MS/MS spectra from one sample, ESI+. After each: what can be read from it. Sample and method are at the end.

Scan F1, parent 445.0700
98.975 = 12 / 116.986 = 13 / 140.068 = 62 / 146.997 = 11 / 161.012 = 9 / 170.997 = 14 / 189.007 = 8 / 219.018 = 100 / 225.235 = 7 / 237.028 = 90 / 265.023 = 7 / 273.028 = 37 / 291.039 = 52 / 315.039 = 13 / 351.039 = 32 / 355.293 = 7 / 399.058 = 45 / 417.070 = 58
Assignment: Reads as metal adduct ion. Confidence 0.63. Observed at 63 s.

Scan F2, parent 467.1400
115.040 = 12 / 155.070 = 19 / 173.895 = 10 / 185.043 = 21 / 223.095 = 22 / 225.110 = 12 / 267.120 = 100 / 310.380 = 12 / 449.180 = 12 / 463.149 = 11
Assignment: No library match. Candidate ion formulas, none certain: C19H23N4O10+, score 0.14. Small ions: 115.040 C5H7O3+. Observed at 90 s.

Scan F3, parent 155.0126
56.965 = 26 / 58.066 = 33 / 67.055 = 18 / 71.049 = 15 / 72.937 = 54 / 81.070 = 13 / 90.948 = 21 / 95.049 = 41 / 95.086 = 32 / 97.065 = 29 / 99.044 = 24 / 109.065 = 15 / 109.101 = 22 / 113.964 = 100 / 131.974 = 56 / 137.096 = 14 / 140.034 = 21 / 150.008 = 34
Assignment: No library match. No formula scored well. Small ions: 71.049 C4H7O+. Observed at 98 s.

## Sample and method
Organism: Homo sapiens
Instrument: Q Exactive
Clinical group: healthy
Material: vagina
Extract: ethanol-water (9:1)
Method: C18 positive ESI, Q Exactive
Dataset: Amerindians UrbanizationGradient
MassIVE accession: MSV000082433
